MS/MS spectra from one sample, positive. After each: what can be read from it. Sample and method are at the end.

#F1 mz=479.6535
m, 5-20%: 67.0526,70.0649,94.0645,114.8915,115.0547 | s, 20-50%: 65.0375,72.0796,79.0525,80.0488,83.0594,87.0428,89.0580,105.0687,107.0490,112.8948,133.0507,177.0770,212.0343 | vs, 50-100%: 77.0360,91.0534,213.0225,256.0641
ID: By mass alone: 133.0507 C6H5N4+, 115.0547 C9H7+, 107.0490 C7H7O+, 70.0649 C4H8N+. Observed at 159 s.

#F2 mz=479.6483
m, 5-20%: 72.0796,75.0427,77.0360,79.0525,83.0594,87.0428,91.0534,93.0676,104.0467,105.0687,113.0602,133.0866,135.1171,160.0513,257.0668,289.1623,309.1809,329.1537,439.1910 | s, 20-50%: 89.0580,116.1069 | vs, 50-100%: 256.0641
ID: By mass alone: 135.1171 C10H15+, 116.1069 C6H14NO+, 113.0602 C6H9O2+. Observed at 160 s.

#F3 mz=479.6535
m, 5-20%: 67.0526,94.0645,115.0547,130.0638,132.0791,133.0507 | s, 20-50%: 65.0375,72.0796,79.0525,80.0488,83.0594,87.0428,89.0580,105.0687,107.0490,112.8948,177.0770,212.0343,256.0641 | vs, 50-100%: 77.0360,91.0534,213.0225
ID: By mass alone: 133.0507 C6H5N4+, 115.0547 C9H7+, 107.0490 C7H7O+. Observed at 160 s.

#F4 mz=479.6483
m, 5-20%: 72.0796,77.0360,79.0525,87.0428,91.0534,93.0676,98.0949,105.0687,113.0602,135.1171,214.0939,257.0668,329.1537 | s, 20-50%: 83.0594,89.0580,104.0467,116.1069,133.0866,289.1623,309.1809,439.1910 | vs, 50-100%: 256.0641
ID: By mass alone: 135.1171 C10H15+, 116.1069 C6H14NO+, 113.0602 C6H9O2+. Observed at 160 s.

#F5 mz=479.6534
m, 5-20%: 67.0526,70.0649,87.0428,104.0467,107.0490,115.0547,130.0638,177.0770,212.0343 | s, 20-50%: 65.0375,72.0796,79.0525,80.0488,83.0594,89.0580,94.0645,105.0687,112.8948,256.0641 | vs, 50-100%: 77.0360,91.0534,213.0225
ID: By mass alone: 115.0547 C9H7+, 107.0490 C7H7O+, 70.0649 C4H8N+. Observed at 160 s.

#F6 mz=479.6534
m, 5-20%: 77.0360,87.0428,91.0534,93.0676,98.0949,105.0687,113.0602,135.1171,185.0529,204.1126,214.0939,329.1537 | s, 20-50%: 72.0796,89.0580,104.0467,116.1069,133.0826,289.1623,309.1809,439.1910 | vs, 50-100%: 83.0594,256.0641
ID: By mass alone: 135.1171 C10H15+, 116.1069 C6H14NO+, 113.0602 C6H9O2+. Observed at 161 s.

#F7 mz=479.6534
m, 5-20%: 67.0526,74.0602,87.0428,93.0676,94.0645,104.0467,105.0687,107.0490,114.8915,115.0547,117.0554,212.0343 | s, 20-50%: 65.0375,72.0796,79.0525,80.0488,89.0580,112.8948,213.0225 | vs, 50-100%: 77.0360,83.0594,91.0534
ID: By mass alone: 115.0547 C9H7+, 107.0490 C7H7O+, 74.0602 C3H8NO+. Observed at 161 s.

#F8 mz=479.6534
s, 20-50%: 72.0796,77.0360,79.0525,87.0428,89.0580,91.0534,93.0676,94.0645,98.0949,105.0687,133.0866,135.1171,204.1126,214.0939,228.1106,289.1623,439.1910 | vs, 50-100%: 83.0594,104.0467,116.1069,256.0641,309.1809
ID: By mass alone: 135.1171 C10H15+, 116.1069 C6H14NO+. Observed at 161 s.

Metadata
Species named by the depositors: Water
Preparation in this study: Passive sampler HLB disks freeze-dried, spiked with isotope-labelled standards, extracted with acetone, exchanged to methanol; reversed-phase LC-HRMS, pre-defined or in-house method.
Method: in-house method, reversed-phase LC-HRMS
Material: river water passive sampler extract
